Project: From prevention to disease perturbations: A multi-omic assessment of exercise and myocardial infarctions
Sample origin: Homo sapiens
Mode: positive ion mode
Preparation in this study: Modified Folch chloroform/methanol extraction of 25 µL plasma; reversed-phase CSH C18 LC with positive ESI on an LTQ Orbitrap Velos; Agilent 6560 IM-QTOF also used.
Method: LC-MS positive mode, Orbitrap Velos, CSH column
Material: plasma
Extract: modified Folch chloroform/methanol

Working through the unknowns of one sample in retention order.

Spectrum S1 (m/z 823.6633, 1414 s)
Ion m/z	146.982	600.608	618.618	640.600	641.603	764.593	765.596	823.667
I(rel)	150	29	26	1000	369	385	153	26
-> Likely formula C46H93N2O6P ([M+Na]+, ion C46H93N2NaO6P+). Class: Sphingolipids. (p = 0.90).
Peaks:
  146.982 C2H5NaO4P+
  764.593 C43H84NNaO6P+ (loss of C3H9N)
  823.667 precursor

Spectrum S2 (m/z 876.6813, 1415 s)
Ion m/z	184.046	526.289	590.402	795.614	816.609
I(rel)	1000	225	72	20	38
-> Ion formula probably C52H95NO7P+. A better scan would help confirm this.

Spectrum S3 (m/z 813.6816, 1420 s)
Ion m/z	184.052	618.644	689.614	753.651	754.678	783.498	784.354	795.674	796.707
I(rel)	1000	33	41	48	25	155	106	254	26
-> Ion formula probably C47H94N2O6P+. A better scan would help confirm this. (p = 0.69).
Peaks:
  753.651 C46H90O5P+ (loss of CH4N2O)
  795.674 C47H92N2O5P+ (loss of H2O)

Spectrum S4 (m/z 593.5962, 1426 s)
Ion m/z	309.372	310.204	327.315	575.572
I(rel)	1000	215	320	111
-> Ion formula probably C38H77N2O2+. A better scan would help confirm this. Some main peaks are unassigned, so the spectrum may be mixed.

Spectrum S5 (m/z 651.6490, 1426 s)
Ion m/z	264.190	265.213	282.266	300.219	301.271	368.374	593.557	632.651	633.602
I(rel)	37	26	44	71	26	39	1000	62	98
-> Likely inorganic or metal-containing ion. A better scan would help confirm this. (p = 0.78)

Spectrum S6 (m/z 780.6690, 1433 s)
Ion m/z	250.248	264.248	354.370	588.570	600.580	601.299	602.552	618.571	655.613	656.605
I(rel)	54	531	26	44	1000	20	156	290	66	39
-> The ion is C47H90NO7+. A better scan would help confirm this.

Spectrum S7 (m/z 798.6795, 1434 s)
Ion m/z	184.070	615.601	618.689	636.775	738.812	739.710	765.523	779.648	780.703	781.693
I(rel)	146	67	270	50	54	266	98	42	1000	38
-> The ion is C47H92NO8+. A better scan would help confirm this.

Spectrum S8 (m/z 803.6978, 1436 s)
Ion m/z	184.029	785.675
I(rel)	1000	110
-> Tentatively the lipid SM 41:0;O2 (C46H95N2O6P, [M+H]+). A better scan would help confirm this. (p = 0.60).
Peaks:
  184.029 C8H9O3P+•

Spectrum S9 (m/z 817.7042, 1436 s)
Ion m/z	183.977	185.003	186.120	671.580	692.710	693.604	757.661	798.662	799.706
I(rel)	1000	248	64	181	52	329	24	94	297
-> The ion is C47H96N2O6P+. The selected precursor is its M+2 isotope peak.

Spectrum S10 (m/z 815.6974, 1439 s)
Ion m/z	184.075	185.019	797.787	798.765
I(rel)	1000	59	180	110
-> Likely formula C47H95N2O6P ([M+H]+, ion C47H96N2O6P+). Class: Sphingolipids. (p = 0.91).
Peaks:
  184.075 C12H10NO+

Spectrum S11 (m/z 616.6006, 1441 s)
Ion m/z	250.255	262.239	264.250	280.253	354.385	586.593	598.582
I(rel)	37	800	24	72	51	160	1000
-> The ion is C41H78NO2+. A better scan would help confirm this.

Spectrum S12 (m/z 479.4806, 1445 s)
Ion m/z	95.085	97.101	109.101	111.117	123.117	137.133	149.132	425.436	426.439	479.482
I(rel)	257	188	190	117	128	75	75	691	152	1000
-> Ion formula probably C32H63O2+. (p = 0.58).
Peaks:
  95.085 C7H11+
  97.101 C7H13+
  109.101 C8H13+
  111.117 C8H15+
  123.117 C9H15+
  137.133 C10H17+
  149.132 C11H17+
  425.436 C28H57O2+ (loss of C4H6)
  479.482 precursor

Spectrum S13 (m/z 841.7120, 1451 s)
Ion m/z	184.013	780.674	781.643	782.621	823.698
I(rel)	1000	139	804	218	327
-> Ion formula probably C49H98N2O6P+. A better scan would help confirm this.

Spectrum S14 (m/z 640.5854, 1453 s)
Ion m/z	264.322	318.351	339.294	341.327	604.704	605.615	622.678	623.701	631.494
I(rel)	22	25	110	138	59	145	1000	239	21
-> Ion formula probably C39H78NO5+. Some main peaks are unassigned, so the spectrum may be mixed.

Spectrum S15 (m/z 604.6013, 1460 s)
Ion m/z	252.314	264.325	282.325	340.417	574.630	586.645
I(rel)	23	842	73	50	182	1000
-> The ion is C40H78NO2+. A better scan would help confirm this. Some main peaks are unassigned, so the spectrum may be mixed.

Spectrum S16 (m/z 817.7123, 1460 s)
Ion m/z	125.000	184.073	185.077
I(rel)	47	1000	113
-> Likely formula C47H97N2O6P ([M+H]+, ion C47H98N2O6P+). Class: Sphingolipids. (p = 0.89).
Peaks:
  125.000 C2H6O4P+
  184.073 C5H15NO4P+

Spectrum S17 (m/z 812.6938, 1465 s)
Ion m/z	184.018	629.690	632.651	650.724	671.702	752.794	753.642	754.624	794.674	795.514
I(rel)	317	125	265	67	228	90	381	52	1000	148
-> Ion formula probably C48H94NO8+. A better scan would help confirm this.

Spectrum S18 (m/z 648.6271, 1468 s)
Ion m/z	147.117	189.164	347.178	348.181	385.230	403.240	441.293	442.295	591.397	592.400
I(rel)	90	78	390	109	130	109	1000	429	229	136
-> The ion is C42H82NO3+. A better scan would help confirm this.

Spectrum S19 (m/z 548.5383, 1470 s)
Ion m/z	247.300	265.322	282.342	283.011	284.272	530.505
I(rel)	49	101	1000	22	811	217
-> The ion is C36H70NO2+. A better scan would help confirm this. Some main peaks are unassigned, so the spectrum may be mixed.

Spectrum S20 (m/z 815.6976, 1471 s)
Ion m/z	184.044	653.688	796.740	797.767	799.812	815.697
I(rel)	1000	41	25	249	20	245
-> Likely the lipid SM 42:1;O2 (C47H95N2O6P, [M+H]+). (p = 0.71)

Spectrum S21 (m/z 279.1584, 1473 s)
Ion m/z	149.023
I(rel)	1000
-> Likely formula C16H22O4 ([M+H]+, ion C16H23O4+). Class: Benzene and substituted derivatives. A better scan would help confirm this. (p = 0.81).
Ranked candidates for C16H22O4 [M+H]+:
  0.25 Dibutyl phthalate, CCCCOC(=O)c1ccccc1C(=O)OCCCC
  0.07 Diisobutyl phthalate, CC(C)COC(=O)c1ccccc1C(=O)OCC(C)C
  0.05 Octyl hydrogen phthalate, CCCCCCCCOC(=O)c1ccccc1C(=O)O
  0.63 none of these
Peaks:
  149.023 C8H5O3+

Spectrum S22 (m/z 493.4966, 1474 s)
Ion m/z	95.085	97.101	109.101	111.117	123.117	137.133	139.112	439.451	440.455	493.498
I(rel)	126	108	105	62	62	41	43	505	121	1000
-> Ion formula probably C33H65O2+. A better scan would help confirm this. (p = 0.72).
Peaks:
  95.085 C7H11+
  97.101 C7H13+
  109.101 C8H13+
  111.117 C8H15+
  123.117 C9H15+
  137.133 C10H17+
  139.112 C9H15O+
  439.451 C29H59O2+ (loss of C4H6)
  493.498 precursor

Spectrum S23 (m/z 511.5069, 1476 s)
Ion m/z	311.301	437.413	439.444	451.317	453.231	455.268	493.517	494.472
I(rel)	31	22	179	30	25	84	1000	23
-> Ion formula probably C33H67O3+. A better scan would help confirm this. Some main peaks are unassigned, so the spectrum may be mixed.

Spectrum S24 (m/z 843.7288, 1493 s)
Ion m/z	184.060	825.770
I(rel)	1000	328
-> The ion is C49H100N2O6P+. A better scan would help confirm this.

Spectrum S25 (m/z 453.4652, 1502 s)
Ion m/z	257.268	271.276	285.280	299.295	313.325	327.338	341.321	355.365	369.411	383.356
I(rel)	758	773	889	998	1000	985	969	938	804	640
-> Ion formula probably C30H61O2+. Some main peaks are unassigned, so the spectrum may be mixed.

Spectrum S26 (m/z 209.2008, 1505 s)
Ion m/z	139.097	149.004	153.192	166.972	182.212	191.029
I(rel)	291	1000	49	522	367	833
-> The ion is C13H25N2+. A better scan would help confirm this. Some main peaks are unassigned, so the spectrum may be mixed.

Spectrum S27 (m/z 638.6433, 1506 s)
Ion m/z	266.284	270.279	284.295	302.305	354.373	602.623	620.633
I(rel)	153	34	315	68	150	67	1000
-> Likely the lipid Cer 41:0;O2 (C41H83NO3, [M+H]+). (p = 0.82).
Peaks:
  266.284 C18H36N+
  284.295 C18H38NO+
  302.305 C18H40NO2+
  354.373 C23H48NO+
  602.623 C41H80NO+ (loss of 2 H2O)
  620.633 C41H82NO2+ (loss of H2O)

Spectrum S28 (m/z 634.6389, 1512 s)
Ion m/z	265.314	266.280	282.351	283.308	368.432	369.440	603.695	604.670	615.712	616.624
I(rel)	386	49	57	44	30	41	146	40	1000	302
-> Ion formula probably C42H82NO2+. The selected precursor is its M+2 isotope peak.

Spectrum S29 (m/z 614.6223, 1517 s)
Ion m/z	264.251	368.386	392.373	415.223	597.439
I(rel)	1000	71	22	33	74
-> The ion is C42H80NO+. A better scan would help confirm this.

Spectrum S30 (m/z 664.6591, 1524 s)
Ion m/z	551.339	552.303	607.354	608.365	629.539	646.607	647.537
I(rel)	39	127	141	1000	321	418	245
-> Ion formula probably C43H86NO3+. A better scan would help confirm this. Some main peaks are unassigned, so the spectrum may be mixed.
